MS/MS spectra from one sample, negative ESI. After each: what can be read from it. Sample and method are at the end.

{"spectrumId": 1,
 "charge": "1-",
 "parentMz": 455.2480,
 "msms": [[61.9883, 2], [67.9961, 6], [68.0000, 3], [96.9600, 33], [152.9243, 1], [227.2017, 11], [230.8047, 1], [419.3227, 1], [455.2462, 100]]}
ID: Tentatively SLCA - Sulfolithocholic acid, CC(CCC(=O)O)C1CCC2C3CCC4CC(OS(=O)(=O)O)CCC4(C)C3CCC12C or a related isomer (C24H40O6S, [M-H]-). This scan alone may not settle the call. (p = 0.67). RT = 759 s Energy setting: 30.
Peak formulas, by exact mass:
96.9600: HO4S-
227.2017: C14H27O2-
455.2462: C24H39O6S- precursor
Candidates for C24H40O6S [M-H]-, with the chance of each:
SLCA - Sulfolithocholic acid, CC(CCC(=O)O)C1CCC2C3CCC4CC(OS(=O)(=O)O)CCC4(C)C3CCC12C (0.39)
something else (0.61)

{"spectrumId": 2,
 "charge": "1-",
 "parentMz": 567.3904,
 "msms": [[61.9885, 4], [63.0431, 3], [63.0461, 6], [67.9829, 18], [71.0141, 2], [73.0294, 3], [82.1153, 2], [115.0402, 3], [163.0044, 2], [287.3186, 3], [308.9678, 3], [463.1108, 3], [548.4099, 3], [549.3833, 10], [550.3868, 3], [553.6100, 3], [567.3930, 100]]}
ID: Best ion formula, uncertain: C32H55O8-. This scan alone may not settle the call. RT = 753 s Energy setting: 30.

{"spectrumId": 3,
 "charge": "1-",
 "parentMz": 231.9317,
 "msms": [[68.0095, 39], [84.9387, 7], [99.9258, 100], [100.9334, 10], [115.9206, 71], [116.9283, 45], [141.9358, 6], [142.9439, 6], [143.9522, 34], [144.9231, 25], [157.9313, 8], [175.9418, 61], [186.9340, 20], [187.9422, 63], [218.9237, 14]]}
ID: Likely inorganic or metal-containing ion. (p = 0.80). RT = 758 s Energy setting: 30.

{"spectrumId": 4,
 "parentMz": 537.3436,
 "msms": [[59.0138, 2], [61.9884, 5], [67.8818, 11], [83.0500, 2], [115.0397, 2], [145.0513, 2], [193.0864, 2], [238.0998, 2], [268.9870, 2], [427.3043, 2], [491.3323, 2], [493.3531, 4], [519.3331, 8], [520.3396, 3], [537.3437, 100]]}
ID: Best ion formula, uncertain: C30H49O8-. (p = 0.73). RT = 752 s Energy setting: 30.
Peak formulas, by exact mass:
59.0138: C2H3O2-
83.0500: C5H7O-
115.0397: C5H7O3-
145.0513: C6H9O4-
193.0864: C11H13O3-
238.0998: C16H14O2-•
427.3043: C24H43O6- (C6H6O2 lost)
493.3531: C29H49O6- (CO2 lost)
519.3331: C30H47O7- (H2O lost)
520.3396: C30H48O7-•
537.3437: C30H49O8- precursor

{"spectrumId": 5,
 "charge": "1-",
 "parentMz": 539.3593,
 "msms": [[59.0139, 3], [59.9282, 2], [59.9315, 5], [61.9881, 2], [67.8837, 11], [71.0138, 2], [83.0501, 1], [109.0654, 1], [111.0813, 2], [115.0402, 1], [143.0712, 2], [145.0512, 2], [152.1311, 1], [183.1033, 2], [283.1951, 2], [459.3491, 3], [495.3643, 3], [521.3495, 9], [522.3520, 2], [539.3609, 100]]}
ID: Best ion formula, uncertain: C30H51O8-. This scan alone may not settle the call. (p = 0.81). RT = 752 s Energy setting: 30.
Peak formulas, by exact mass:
59.0139: C2H3O2-
71.0138: C3H3O2-
83.0501: C5H7O-
109.0654: C7H9O-
111.0813: C7H11O-
115.0402: C5H7O3-
143.0712: C7H11O3-
145.0512: C6H9O4-
183.1033: C10H15O3-
459.3491: C29H47O4- (CH4O4 lost)
521.3495: C30H49O7- (H2O lost)
539.3609: C30H51O8- precursor

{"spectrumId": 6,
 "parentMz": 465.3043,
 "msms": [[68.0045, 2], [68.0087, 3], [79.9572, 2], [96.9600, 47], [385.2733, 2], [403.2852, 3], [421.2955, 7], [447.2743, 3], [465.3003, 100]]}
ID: Formula candidates: C27H45O4S- (score 0.61, explains 63%). Top candidate: [M-H]- of C27H46O4S. Assuming C27H45O4S-: assigned ions: 403.2852 C25H39O4-, 96.9600 HO4S-. The spectrum may be mixed. RT = 758 s Energy setting: 30.

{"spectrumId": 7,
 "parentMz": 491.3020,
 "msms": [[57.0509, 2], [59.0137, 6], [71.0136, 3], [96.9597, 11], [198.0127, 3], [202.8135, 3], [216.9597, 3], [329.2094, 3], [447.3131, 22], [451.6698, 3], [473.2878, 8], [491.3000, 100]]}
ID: Best ion formula, uncertain: C28H43O7-. RT = 751 s Energy setting: 30.

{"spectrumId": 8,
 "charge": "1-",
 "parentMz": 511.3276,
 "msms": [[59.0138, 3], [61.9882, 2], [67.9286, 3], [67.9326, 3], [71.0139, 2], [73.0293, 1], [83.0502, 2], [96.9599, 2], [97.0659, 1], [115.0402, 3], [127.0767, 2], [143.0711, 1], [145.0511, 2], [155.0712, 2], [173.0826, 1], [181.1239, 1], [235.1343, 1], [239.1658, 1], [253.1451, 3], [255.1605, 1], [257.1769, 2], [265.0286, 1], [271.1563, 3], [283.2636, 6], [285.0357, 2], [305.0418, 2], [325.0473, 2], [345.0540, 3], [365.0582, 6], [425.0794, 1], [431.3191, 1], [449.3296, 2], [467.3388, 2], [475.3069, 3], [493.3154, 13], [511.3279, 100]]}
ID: Best ion formula, uncertain: C28H47O8-. (p = 0.77). RT = 755 s Energy setting: 30.
Peak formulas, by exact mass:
59.0138: C2H3O2-
71.0139: C3H3O2-
73.0293: C3H5O2-
83.0502: C5H7O-
97.0659: C6H9O-
115.0402: C5H7O3-
127.0767: C7H11O2-
143.0711: C7H11O3-
145.0511: C6H9O4-
155.0712: C8H11O3-
173.0826: C8H13O4-
181.1239: C11H17O2-
235.1343: C14H19O3-
239.1658: C14H23O3-
253.1451: C14H21O4-
255.1605: C14H23O4-
257.1769: C14H25O4-
271.1563: C14H23O5-
283.2636: C18H35O2-
467.3388: C27H47O6- (CO2 lost)
475.3069: C28H43O6- (2 H2O lost)
493.3154: C28H45O7- (H2O lost)
511.3279: C28H47O8- precursor

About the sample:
MS platform: Thermo Scientific Q Exactive Plus
MassIVE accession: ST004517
